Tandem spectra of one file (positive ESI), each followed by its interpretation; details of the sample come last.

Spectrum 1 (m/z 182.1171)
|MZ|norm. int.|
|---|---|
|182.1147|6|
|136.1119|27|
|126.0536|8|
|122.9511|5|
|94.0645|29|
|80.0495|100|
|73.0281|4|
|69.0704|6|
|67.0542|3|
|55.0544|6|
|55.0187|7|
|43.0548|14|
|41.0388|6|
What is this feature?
[M+H]+ of C10H15NO2; best candidate, uncertain: 4-methyl-2-(1h-pyrrol-1-yl)pentanoic acid, CC(C)CC(C(=O)O)n1cccc1.
Peak formulas, by exact mass: 41.0388: C3H5+; 43.0548: C3H7+; 55.0544: C4H7+; 69.0704: C5H9+; 80.0495: C5H6N+; 94.0645: C6H8N+; 136.1119: C9H14N+
Ranked candidates for C10H15NO2 [M+H]+: 4-methyl-2-(1h-pyrrol-1-yl)pentanoic acid, CC(C)CC(C(=O)O)n1cccc1: 68%; 3-methyl-2-(pyrrol-1-ylmethyl)butanoic acid, CC(C)C(Cn1cccc1)C(=O)O: 3%; not listed: 29%

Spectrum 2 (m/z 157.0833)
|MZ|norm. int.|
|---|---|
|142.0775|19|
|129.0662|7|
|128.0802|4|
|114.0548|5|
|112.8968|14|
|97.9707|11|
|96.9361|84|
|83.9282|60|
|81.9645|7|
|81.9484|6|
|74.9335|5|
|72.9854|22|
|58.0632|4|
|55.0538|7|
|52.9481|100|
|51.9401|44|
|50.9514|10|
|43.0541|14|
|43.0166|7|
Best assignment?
Likely inorganic or metal-containing ion.

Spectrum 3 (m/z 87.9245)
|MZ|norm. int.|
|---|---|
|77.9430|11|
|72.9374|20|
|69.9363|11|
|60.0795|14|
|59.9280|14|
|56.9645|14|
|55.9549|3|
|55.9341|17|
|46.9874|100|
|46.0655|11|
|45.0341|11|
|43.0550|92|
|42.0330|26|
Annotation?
Likely inorganic or metal-containing ion.

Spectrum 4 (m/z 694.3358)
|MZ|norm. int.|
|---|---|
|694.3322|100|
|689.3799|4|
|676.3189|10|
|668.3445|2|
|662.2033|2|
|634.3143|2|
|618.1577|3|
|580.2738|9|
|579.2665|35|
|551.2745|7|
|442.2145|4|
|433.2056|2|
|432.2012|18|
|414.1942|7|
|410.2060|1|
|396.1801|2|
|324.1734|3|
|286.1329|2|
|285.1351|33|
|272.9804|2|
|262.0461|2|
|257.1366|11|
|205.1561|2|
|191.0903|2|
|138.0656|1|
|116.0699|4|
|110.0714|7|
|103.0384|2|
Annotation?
C38H44N7O6+; most likely C38H43N7O6 as [M+H]+. No structure assigned.
Peak formulas, by exact mass: 103.0384: C4H7O3+; 110.0714: C5H8N3+; 116.0699: C5H10NO2+; 191.0903: C8H15O5+; 257.1366: C11H19N3O4+•; 286.1329: C19H16N3+; 324.1734: C24H22N+; 414.1942: C29H24N3+; 432.2012: C24H26N5O3+; 442.2145: C32H28NO+; 551.2745: C32H35N6O3+; 634.3143: C36H40N7O4+; 694.3322: precursor

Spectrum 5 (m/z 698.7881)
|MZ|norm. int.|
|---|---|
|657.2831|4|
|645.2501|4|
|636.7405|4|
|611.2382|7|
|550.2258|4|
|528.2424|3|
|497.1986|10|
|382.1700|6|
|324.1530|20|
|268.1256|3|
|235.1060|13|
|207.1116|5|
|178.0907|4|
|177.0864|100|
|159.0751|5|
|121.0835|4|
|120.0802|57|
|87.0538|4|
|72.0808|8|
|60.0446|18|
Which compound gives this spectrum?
Low-mass fragments fit 120.0802 C8H10N+, 72.0808 C4H10N+, 60.0446 C2H6NO+. No confident formula. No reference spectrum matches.

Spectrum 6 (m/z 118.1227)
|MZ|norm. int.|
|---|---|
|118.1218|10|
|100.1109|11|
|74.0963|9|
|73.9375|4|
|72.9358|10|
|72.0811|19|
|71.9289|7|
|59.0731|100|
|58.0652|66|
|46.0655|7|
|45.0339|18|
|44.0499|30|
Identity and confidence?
Likely N,N-Diethylethanolamine, CCN(CC)CCO (C6H15NO, [M+H]+). Class: Organonitrogen compounds.
Peak formulas, by exact mass: 44.0499: C2H6N+; 45.0339: C2H5O+; 46.0655: C2H8N+; 58.0652: C3H8N+; 72.0811: C4H10N+; 74.0963: C4H12N+; 100.1109: C6H14N+; 118.1218: precursor
Ranked candidates for C6H15NO [M+H]+: N,N-Diethylethanolamine, CCN(CC)CCO: 80%; not listed: 20%

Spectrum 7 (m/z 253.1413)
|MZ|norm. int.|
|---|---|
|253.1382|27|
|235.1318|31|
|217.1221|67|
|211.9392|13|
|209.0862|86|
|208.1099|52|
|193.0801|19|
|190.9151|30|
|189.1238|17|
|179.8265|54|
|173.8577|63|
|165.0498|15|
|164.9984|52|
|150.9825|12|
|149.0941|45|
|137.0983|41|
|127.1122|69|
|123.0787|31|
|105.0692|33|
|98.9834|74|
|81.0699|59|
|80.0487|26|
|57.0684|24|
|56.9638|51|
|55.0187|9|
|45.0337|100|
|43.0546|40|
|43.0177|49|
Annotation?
Mass differences fit CH2O2 + H2O to 189.1238. Low-mass fragments fit 105.0692 C8H9+, 81.0699 C6H9+, 80.0487 C5H6N+, 45.0337 C2H5O+, 43.0546 C3H7+, 43.0177 C2H3O+. No confident formula. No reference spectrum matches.

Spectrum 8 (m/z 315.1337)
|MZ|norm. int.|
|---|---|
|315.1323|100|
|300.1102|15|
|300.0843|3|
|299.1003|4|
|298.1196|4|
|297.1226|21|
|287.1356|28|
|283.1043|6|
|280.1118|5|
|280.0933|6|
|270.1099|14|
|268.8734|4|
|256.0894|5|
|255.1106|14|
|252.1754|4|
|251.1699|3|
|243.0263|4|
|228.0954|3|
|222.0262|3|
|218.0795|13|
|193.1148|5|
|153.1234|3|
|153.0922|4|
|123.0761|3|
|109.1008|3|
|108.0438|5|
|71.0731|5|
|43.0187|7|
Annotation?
Tentative composition C17H19N2O4+.

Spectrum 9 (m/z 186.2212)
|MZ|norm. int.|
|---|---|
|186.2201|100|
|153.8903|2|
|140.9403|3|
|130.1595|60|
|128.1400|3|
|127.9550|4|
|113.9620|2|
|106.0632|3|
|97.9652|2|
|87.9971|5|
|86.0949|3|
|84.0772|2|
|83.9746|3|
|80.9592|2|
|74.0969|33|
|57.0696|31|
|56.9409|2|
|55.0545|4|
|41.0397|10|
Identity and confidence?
Tentative composition C12H28N+. This spectrum alone may not be enough to confirm it.
Peak formulas, by exact mass: 55.0545: C4H7+; 57.0696: C4H9+; 74.0969: C4H12N+; 130.1595: C8H20N+; 186.2201: precursor

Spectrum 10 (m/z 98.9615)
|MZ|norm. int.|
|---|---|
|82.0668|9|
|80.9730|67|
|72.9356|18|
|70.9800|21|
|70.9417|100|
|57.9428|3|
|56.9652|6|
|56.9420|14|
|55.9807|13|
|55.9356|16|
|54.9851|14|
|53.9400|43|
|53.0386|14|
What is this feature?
Likely inorganic or metal-containing ion.

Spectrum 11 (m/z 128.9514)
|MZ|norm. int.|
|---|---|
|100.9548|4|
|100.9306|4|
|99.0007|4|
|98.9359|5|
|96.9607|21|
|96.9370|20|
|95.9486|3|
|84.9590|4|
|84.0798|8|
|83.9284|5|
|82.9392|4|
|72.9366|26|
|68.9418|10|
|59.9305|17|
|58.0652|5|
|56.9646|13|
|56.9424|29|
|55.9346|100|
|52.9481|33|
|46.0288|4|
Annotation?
Likely inorganic or metal-containing ion.

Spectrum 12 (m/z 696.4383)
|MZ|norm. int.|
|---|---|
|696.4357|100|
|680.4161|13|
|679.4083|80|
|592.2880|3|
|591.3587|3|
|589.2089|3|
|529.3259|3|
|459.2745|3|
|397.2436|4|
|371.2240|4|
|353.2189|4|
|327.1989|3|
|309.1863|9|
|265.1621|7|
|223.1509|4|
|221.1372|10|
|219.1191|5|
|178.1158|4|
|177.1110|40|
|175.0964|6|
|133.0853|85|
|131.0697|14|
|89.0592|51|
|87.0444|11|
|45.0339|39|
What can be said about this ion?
Likely HO-PEG15-OH, OCCOCCOCCOCCOCCOCCOCCOCCOCCOCCOCCOCCOCCOCCOCCO (C30H62O16, [M+NH4]+). Class: Organooxygen compounds.
Peak formulas, by exact mass: 45.0339: C2H5O+; 87.0444: C4H7O2+; 89.0592: C4H9O2+; 131.0697: C6H11O3+; 133.0853: C6H13O3+; 175.0964: C8H15O4+; 177.1110: C8H17O4+; 221.1372: C10H21O5+; 679.4083: C30H63O16+; 696.4357: precursor
Ranked candidates for C30H62O16 [M+NH4]+: HO-PEG15-OH, OCCOCCOCCOCCOCCOCCOCCOCCOCCOCCOCCOCCOCCOCCOCCO: 74%; not listed: 26%

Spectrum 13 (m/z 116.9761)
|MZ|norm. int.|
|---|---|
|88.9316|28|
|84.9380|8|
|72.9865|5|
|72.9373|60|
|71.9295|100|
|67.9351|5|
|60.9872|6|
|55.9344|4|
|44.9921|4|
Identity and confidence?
Likely inorganic or metal-containing ion.

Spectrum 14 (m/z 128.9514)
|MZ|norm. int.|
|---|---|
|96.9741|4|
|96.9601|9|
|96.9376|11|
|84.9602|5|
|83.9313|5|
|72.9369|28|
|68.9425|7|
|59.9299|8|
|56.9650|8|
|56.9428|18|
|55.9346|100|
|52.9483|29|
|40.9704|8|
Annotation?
Likely inorganic or metal-containing ion.

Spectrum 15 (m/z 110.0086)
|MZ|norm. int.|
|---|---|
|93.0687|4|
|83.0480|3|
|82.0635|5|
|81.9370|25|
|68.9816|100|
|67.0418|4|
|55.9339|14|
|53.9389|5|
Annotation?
Likely inorganic or metal-containing ion.

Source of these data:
Organism or sample type: Homo sapiens
Mass spectrometer: 6545 Q-TOF LC/MS
Dataset: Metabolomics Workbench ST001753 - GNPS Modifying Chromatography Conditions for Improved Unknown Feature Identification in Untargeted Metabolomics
